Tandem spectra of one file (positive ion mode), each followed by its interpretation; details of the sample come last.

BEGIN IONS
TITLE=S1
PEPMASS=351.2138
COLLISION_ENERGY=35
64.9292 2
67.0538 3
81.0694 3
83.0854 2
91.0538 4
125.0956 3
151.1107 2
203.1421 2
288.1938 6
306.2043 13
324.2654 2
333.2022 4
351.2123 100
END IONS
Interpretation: Precursor loses H2O to 333.2022. Eluted at 128 s.

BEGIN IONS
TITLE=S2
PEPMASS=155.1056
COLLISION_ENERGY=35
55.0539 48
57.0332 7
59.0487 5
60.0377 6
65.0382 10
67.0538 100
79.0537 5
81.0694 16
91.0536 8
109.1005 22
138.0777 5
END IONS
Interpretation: Likely formula C9H14O2 ([M+H]+, ion C9H15O2+). Eluted at 128 s.
Annotated peaks: m/z 55.0539 C4H7+ loss of C5H8O2 | m/z 57.0332 C3H5O+ loss of C6H10O | m/z 59.0487 C3H7O+ loss of C6H8O | m/z 65.0382 C5H5+ loss of C4H10O2 | m/z 67.0538 C5H7+ loss of C4H8O2 | m/z 79.0537 C6H7+ loss of C3H8O2 | m/z 81.0694 C6H9+ loss of C3H6O2 | m/z 91.0536 C7H7+ loss of C2H8O2 | m/z 109.1005 C8H13+ loss of CH2O2

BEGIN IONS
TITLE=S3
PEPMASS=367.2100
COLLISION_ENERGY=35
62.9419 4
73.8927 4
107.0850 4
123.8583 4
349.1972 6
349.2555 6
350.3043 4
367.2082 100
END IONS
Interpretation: Ion formula probably C20H31O6+. Eluted at 128 s.

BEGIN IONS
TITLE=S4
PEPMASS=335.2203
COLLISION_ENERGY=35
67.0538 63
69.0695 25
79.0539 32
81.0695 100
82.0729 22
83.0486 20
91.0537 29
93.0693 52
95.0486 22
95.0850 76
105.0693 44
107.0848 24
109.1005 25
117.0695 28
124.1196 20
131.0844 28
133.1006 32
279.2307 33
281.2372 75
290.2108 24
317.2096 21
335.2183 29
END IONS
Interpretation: Precursor loses H2O to 317.2096. Eluted at 128 s.

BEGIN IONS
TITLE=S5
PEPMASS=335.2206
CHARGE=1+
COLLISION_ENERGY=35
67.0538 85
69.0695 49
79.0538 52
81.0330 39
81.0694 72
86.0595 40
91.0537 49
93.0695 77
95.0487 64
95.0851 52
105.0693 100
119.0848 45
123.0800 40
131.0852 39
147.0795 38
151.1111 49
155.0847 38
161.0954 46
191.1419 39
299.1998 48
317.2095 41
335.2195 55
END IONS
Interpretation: Likely formula C20H30O4 ([M+H]+, ion C20H31O4+). Eluted at 132 s.
Annotated peaks: m/z 67.0538 C5H7+ | m/z 69.0695 C5H9+ | m/z 79.0538 C6H7+ | m/z 81.0330 C5H5O+ | m/z 81.0694 C6H9+ | m/z 91.0537 C7H7+ | m/z 93.0695 C7H9+ | m/z 95.0487 C6H7O+ | m/z 95.0851 C7H11+ | m/z 105.0693 C8H9+ | m/z 119.0848 C9H11+ | m/z 123.0800 C8H11O+ | m/z 131.0852 C10H11+ | m/z 147.0795 C10H11O+ loss of C10H20O3 | m/z 151.1111 C10H15O+ loss of C10H16O3 | m/z 155.0847 C12H11+ loss of C8H20O4 | m/z 161.0954 C11H13O+ loss of C9H18O3 | m/z 191.1419 C13H19O+ loss of C7H12O3 | m/z 299.1998 C20H27O2+ loss of 2 H2O | m/z 317.2095 C20H29O3+ loss of H2O | m/z 335.2195 C20H31O4+ (precursor)

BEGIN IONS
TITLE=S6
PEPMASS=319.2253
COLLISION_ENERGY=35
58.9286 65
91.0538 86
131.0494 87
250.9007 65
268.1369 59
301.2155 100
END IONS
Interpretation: Ion formula probably C20H31O3+. Eluted at 133 s.
Annotated peaks: m/z 91.0538 C7H7+ | m/z 131.0494 C9H7O+ loss of C11H24O2 | m/z 301.2155 C20H29O2+ loss of H2O

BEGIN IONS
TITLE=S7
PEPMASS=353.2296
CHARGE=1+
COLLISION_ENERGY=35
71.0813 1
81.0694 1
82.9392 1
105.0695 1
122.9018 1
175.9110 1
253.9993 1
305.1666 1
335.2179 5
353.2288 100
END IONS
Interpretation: Ion formula probably C20H33O5+. Another ion of the same compound would help confirm this. Eluted at 133 s.

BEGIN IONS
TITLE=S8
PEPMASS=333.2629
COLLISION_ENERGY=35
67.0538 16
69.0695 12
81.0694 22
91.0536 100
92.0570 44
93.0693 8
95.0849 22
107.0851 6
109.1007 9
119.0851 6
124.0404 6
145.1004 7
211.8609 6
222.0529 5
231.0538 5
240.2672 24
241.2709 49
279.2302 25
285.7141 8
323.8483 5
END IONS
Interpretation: Likely formula C18H36O5 ([M+H]+, ion C18H37O5+). A better scan would help confirm this. The spectrum may be mixed. Eluted at 134 s.
Ranked candidates for C18H36O5 [M+H]+: CCCCCC(O)C(O)CC(O)CCCCCCCCC(=O)O (in silico) (0.05) | 9,10,13-trihydroxystearic acid, CCCCCC(O)CCC(O)C(O)CCCCCCCC(=O)O (0.03) | 9,12,13-trihydroxyoctadecanoic acid, CCCCCC(O)C(O)CCC(O)CCCCCCCC(=O)O (in silico) (0.03) | something else (0.89)
Annotated peaks: m/z 67.0538 C5H7+ | m/z 69.0695 C5H9+ | m/z 81.0694 C6H9+ | m/z 91.0536 C7H7+ | m/z 93.0693 C7H9+ | m/z 95.0849 C7H11+ | m/z 107.0851 C8H11+ | m/z 109.1007 C8H13+ | m/z 119.0851 C9H11+ | m/z 145.1004 C11H13+ loss of C7H24O5 | m/z 279.2302 C18H31O2+ loss of 3 H2O

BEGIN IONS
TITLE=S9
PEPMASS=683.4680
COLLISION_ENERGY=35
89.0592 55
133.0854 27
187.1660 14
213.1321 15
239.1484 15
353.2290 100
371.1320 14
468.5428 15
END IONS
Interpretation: Ion formula probably C36H68NaO10+. The spectrum may be mixed. Eluted at 134 s.
Annotated peaks: m/z 239.1484 C10H23O6+ | m/z 353.2290 C18H34NaO5+

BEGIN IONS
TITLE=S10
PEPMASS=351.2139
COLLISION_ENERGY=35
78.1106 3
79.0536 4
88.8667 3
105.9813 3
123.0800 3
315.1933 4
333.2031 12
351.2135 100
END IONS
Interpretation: Ion formula probably C20H31O5+. A better scan would help confirm this. Eluted at 134 s.

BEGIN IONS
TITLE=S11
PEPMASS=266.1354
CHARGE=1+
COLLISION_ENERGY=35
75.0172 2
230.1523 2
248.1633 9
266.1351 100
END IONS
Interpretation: The ion is C12H21NNaO4+. Another ion of the same compound would help confirm this. Eluted at 134 s.

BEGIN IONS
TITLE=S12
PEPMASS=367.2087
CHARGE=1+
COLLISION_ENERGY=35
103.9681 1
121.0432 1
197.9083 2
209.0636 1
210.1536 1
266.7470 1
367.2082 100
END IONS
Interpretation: Ion formula probably C20H31O6+. A better scan would help confirm this. Eluted at 135 s.

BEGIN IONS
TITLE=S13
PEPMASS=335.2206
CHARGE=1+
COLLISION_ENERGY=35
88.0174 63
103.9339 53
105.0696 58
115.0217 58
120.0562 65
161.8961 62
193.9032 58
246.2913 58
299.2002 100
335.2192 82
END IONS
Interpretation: Ion formula probably C20H31O4+. Eluted at 135 s.

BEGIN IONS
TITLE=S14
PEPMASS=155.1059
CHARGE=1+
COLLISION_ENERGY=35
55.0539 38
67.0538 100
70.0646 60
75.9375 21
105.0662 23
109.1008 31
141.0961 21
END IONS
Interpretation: Precursor loses CH2O2 to 109.1008. Eluted at 135 s.

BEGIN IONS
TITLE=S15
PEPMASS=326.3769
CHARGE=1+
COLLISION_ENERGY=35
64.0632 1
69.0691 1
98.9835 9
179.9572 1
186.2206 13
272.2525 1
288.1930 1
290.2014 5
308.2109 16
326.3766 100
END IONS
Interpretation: Ion formula probably C22H48N+. Eluted at 135 s.

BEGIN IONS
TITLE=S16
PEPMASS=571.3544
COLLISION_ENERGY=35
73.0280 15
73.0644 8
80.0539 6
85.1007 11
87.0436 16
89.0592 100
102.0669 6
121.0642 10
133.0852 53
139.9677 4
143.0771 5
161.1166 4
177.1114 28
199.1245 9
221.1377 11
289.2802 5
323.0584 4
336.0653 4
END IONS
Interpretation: Formula candidates: C27H52N2NaO9+ (score 0.12, explains 75%). Eluted at 137 s.

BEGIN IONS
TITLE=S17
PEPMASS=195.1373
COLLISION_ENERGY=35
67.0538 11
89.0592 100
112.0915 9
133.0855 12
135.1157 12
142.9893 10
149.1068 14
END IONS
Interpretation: Likely formula C12H18O2 ([M+H]+, ion C12H19O2+). The spectrum may be mixed. Eluted at 137 s.
Ranked candidates for C12H18O2 [M+H]+: C=C(C)C1CC=C(C)C(OC(C)=O)C1 (0.18) | 2,7-dimethyl-11-oxatricyclo[6.2.1.02,6]undec-9-en-6-ol, CC1C2C=CC(O2)C2(C)CCCC12O (0.05) | something else (0.77)
Annotated peaks: m/z 67.0538 C5H7+ loss of C7H12O2 | m/z 135.1157 C10H15+ loss of C2H4O2

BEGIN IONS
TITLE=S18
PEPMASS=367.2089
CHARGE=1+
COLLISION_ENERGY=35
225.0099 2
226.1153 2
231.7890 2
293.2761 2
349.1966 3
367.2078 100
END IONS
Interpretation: Ion formula probably C18H32NaO6+. A better scan would help confirm this. Eluted at 138 s.

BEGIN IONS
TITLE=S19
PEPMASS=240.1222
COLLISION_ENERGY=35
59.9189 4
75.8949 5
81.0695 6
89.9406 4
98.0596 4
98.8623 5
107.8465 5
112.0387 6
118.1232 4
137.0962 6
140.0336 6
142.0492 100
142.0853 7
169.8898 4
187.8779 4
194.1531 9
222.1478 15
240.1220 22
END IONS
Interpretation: [M+H]+ of C12H17NO4, probably Dihydroisoflavipucine, Cc1cc2c(c(=O)[nH]1)OC(C(O)CC(C)C)O2. A better scan would help confirm this. The spectrum may be mixed. Eluted at 138 s.
Ranked candidates for C12H17NO4 [M+H]+: Dihydroisoflavipucine, Cc1cc2c(c(=O)[nH]1)OC(C(O)CC(C)C)O2 (0.76) | something else (0.24)
Annotated peaks: m/z 81.0695 C6H9+ loss of C6H9NO4 | m/z 98.0596 C5H8NO+ loss of C7H10O3 | m/z 112.0387 C5H6NO2+ loss of C7H12O2 | m/z 137.0962 C9H13O+ loss of C3H5NO3 | m/z 140.0336 C6H6NO3+ loss of C6H12O | m/z 142.0492 C6H8NO3+ loss of C6H10O | m/z 142.0853 C7H12NO2+ loss of C5H6O2 | m/z 240.1220 C12H18NO4+ (precursor)

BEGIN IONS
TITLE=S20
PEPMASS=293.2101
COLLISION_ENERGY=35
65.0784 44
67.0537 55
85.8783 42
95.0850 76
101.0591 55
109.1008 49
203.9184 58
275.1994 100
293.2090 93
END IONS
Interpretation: Ion formula probably C18H29O3+. Eluted at 140 s.
Annotated peaks: m/z 67.0537 C5H7+ | m/z 95.0850 C7H11+ loss of C11H18O3 | m/z 101.0591 C5H9O2+ loss of C13H20O | m/z 109.1008 C8H13+ loss of C10H16O3 | m/z 275.1994 C18H27O2+ loss of H2O | m/z 293.2090 C18H29O3+ (precursor)

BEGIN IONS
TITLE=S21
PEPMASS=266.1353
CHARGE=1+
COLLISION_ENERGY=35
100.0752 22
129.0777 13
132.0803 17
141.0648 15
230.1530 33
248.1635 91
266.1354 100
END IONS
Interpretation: The ion is C12H21NNaO4+. Another ion of the same compound would help confirm this. Eluted at 140 s.

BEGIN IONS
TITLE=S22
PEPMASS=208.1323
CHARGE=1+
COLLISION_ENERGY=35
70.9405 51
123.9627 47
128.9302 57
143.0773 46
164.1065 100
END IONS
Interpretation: The ion is C12H18NO2+. Some main peaks are unassigned, so the spectrum may be mixed. Eluted at 140 s.

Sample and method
Acquired on: Obitrap ID-X Tribrid
Method: HILIC, positive ESI, metabolomics
Run type: pooled QC
This injection: material: Bone
Dataset: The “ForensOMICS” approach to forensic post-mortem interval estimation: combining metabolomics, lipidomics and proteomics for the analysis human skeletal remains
